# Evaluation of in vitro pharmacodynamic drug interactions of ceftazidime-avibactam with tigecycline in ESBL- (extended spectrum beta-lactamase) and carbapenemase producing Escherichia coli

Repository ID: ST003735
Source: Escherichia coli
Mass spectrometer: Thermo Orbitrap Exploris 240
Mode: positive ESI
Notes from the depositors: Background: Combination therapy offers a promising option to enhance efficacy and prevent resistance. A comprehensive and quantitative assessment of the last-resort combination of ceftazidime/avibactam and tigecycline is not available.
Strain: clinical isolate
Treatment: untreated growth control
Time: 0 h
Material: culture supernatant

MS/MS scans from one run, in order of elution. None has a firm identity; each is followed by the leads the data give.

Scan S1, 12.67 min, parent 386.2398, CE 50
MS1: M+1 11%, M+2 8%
**large, over 25%** 187.107 [C8H15N2O3+] 129.102 [C6H13N2O+] 86.096 [C5H12N+] 84.081 [C5H10N+] 70.065 [C4H8N+]
**small, up to 25%** 307.772 274.786 263.857 223.108 [C11H15N2O3+] 173.129 [C8H17N2O2+] 162.092 [C10H12NO+] 128.108 [C7H14NO+] 122.858 110.071 [C5H8N3+] 82.065 [C5H8N+] 60.044 [C2H6NO+]
ID: Likely formula C17H31N5O5 ([M+H]+, ion C17H32N5O5+). Likely class: Polypeptides. Estimated probability 0.89.
Candidates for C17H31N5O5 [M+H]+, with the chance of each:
  CC(N)C(=O)NC(CCCCN)C(=O)N1CCCC1C(=O)NC(C)C(=O)O (in silico) (0.07)
  CC(NC(=O)C1CCCN1C(=O)C(C)NC(=O)C(N)CCCCN)C(=O)O (in silico) (0.03)
  something else (0.90)

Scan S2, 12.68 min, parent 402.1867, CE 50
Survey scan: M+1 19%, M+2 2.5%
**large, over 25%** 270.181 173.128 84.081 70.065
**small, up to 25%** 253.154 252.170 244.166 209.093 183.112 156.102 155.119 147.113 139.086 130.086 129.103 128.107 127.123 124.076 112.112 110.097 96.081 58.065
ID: Candidate ion formulas, none certain: C17H28N3O8+ 0.80. The first would be C17H27N3O8 as [M+H]+. If C17H28N3O8+: main product ions: 270.181 C13H24N3O3+, 173.128 C8H17N2O2+, 156.102 C8H14NO2+, 147.113 C6H15N2O2+, 130.086 C6H12NO2+, 127.123 C7H15N2+, 124.076 C7H10NO+, 112.112 C7H14N+, 110.097 C7H12N+, 96.081 C6H10N+, 84.081 C5H10N+, 70.065 C4H8N+, 58.065 C3H8N+.

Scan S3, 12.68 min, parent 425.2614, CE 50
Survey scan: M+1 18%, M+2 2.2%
**large, over 25%** 110.071 [C5H8N3+]
**small, up to 25%** 425.261 [C18H33N8O4+ (precursor)] 408.235 251.150 [C12H19N4O2+] 223.155 [C11H19N4O+] 178.134 [C10H16N3+] 175.119 [C6H15N4O2+] 158.092 [C6H12N3O2+] 130.097 [C5H12N3O+] 116.070 [C5H10NO2+] 95.060 [C5H7N2+] 93.045 [C5H5N2+] 86.096 [C5H12N+] 84.081 83.060 [C4H7N2+] 72.081 70.065 [C4H8N+] 69.070 60.056
ID: Tentatively CC(C)CC(NC(=O)C(N)Cc1cnc[nH]1)C(=O)NC(CCCN=C(N)N)C(=O)O or a related isomer (C18H32N8O4, [M+H]+). Likely class: Polypeptides. Estimated probability 0.53.
Candidates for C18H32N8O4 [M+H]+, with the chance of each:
  CC(C)CC(NC(=O)C(N)Cc1cnc[nH]1)C(=O)NC(CCCN=C(N)N)C(=O)O (0.17)
  histidylisoleucylarginine, CCC(C)C(NC(=O)C(N)Cc1cnc[nH]1)C(=O)NC(CCCN=C(N)N)C(=O)O (0.11)
  something else (0.72)

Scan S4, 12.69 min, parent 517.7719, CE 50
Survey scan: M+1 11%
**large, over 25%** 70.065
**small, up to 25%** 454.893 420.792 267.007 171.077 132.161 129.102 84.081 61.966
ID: Fragments with one fitting formula: 129.102 C6H13N2O+, 84.081 C5H10N+, 70.065 C4H8N+. Possible markers: 84.081 (lysine or pipecolate immonium), 70.065 (proline immonium).

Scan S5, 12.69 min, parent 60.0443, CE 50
**large, over 25%** 60.044 [C2H6NO+ (precursor)] 43.018 [C2H3O+ loss of NH3]
**small, up to 25%** 45.924 42.034 [C2H4N+ loss of H2O]
ID: The ion is C2H6NO+. Estimated probability 0.99.

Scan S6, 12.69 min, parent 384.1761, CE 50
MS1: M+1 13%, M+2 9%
**large, over 25%** 70.065 [C4H8N+]
**small, up to 25%** 384.177 [C17H26N3O7+ (precursor)] 325.154 322.175 287.123 [C12H19N2O6+ loss of C5H7NO] 241.119 223.108 [C11H15N2O3+] 175.953 162.092 [C10H12NO+] 156.077 [C6H10N3O2+] 110.071 [C5H8N3+] 84.081 [C5H10N+] 72.081 [C4H10N+]
ID: Tentative composition C17H26N3O7+. Estimated probability 0.61.

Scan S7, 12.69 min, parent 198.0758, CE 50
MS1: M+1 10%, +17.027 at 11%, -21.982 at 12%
**large, over 25%** 198.076 [C9H12NO4+ (precursor)] 196.061 152.071 [C8H10NO2+ loss of CH2O2]
**small, up to 25%** 153.103 138.055 [C7H8NO2+ loss of C2H4O2] 134.060 [C8H8NO+ loss of CH2O2 + H2O] 100.040 [C4H6NO2+ loss of C5H6O2] 70.065 [C4H8N+]
ID: Likely formula C9H11NO4 ([M+H]+, ion C9H12NO4+). Estimated probability 0.82.
Candidates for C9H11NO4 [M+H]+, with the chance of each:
  dopa, NC(Cc1ccc(O)c(O)c1)C(=O)O (0.24)
  2-(4-hydroxy-3,5-dimethyl-6-oxo-1H-pyridin-2-yl)acetic acid, Cc1c(O)nc(CC(=O)O)c(C)c1O (0.04)
  3, 4 Dihydroxy phenyl alanine, CC(Nc1ccc(O)c(O)c1)C(=O)O (0.03)
  something else (0.69)

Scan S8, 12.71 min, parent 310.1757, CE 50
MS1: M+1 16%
**large, over 25%** 147.113 [C6H15N2O2+] 136.076 [C8H10NO+] 130.086 [C6H12NO2+] 91.054 [C7H7+] 84.081 [C5H10N+]
**small, up to 25%** 310.176 [C15H24N3O4+ (precursor)] 129.102 [C6H13N2O+] 119.049 [C8H7O+] 101.107
ID: [M+H]+ of C15H23N3O4; probably tyrosyllysine, NCCCCC(NC(=O)C(N)Cc1ccc(O)cc1)C(=O)O or a near isomer. Likely class: Carboxylic acids and derivatives. Estimated probability 0.73.
Candidates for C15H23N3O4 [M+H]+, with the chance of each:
  tyrosyllysine, NCCCCC(NC(=O)C(N)Cc1ccc(O)cc1)C(=O)O (0.73)
  something else (0.27)

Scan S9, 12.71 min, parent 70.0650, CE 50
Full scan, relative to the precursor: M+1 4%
**large, over 25%** 70.065 [C4H8N+ (precursor)]
**small, up to 25%** 68.049 43.054 [C3H7+ loss of HCN] 41.038 [C3H5+ loss of CH3N]
ID: The ion is C4H8N+. Estimated probability 0.99.

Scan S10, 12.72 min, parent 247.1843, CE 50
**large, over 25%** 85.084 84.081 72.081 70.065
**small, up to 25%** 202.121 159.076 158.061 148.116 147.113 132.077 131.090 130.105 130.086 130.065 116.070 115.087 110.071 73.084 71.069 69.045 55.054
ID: Likely formula C11H23N3O3 ([M+H]+, ion C11H24N3O3+). Likely class: Carboxylic acids and derivatives. What was isolated is the M+1 isotope of that ion. Estimated probability 0.93. The spectrum may be mixed.

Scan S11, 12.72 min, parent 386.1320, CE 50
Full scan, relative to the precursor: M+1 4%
**large, over 25%** 187.108 [C8H15N2O3+] 173.128 [C8H17N2O2+] 129.102 [C6H13N2O+] 86.096 [C5H12N+] 84.081 [C5H10N+] 70.065 [C4H8N+] 60.044 [C2H6NO+]
**small, up to 25%** 203.066 [C7H11N2O5+] 201.124 154.198 128.107 [C7H14NO+] 88.039 [C3H6NO2+] 87.055 [C3H7N2O+] 70.029 [C3H4NO+] 69.070 [C5H9+] 52.986
ID: Likely formula C12H24N3O9P ([M+H]+, ion C12H25N3O9P+). Estimated probability 0.76.
Candidates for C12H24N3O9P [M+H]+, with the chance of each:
  CC(C)CC(NC(=O)C(N)CO)C(=O)NC(COP(=O)(O)O)C(=O)O (in silico) (0.07)
  CCC(C)C(NC(=O)C(N)CO)C(=O)NC(COP(=O)(O)O)C(=O)O (in silico) (0.04)
  something else (0.89)

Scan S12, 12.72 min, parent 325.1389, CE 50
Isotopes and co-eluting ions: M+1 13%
**large, over 25%** 84.081 [C5H10N+]
**small, up to 25%** 152.071 [C8H10NO2+] 130.086 [C6H12NO2+] 98.030 67.915
ID: Tentative composition C15H21N2O6+. Estimated probability 0.68.

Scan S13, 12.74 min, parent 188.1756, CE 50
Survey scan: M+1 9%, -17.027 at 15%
**large, over 25%** 100.076 [C5H10NO+ (piece *CCCNC(C)=O)] 72.081 [C4H10N+ (piece *CCCCN)]
**small, up to 25%** 171.149 [C9H19N2O+ loss of NH3] 140.422 118.205 78.857
ID: [M+H]+ of C9H21N3O, probably N1-Acetylspermidine, CC(=O)NCCCNCCCCN. Likely class: Carboximidic acids and derivatives. Estimated probability 0.71.
Candidates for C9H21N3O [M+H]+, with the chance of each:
  N1-Acetylspermidine, CC(=O)NCCCNCCCCN (0.71)
  something else (0.29)

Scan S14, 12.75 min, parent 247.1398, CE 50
**large, over 25%** 84.081 [C5H10N+] 70.065 [C4H8N+]
**small, up to 25%** 247.141 [C9H19N4O4+ (precursor)] 202.119 [C8H16N3O3+ loss of CH3NO] 159.075 158.093 [C6H12N3O2+ loss of C3H7NO2] 158.061 153.830 148.116 147.964 147.114 132.077 [C4H10N3O2+] 131.089 130.086 [C6H12NO2+] 129.102 [C6H13N2O+] 116.070 [C5H10NO2+] 110.072 [C5H8N3+] 85.084 73.084 72.081 [C4H10N+] 71.068 55.054
ID: Tentative composition C9H19N4O4+. Likely class: Carboxylic acids and derivatives. Estimated probability 0.53. The spectrum may be mixed.

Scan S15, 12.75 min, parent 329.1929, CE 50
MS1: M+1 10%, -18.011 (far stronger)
**large, over 25%** 70.065 [C4H8N+]
**small, up to 25%** 329.193 [C13H25N6O4+ (precursor)] 312.167 [C13H22N5O4+ loss of NH3] 255.147 222.217 175.119 [C6H15N4O2+] 127.087 [C6H11N2O+] 116.071 [C5H10NO2+] 84.080 [C5H10N+] 60.056
ID: Tentatively H-Gly-Pro-Arg-OH, NCC(=O)N1CCCC1C(=O)NC(CCCN=C(N)N)C(=O)O or a related isomer (C13H24N6O4, [M+H]+). Likely class: Polypeptides. Estimated probability 0.68.
Candidates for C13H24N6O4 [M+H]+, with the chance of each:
  H-Gly-Pro-Arg-OH, NCC(=O)N1CCCC1C(=O)NC(CCCN=C(N)N)C(=O)O (0.68)
  something else (0.32)

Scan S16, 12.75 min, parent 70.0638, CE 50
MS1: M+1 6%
**large, over 25%** 70.065 [C4H8N+ (precursor)]
**small, up to 25%** 68.049 43.054 [C3H7+ loss of HCN] 41.039 [C3H5+ loss of CH3N]
ID: Tentative composition C4H8N+. Estimated probability 0.88.
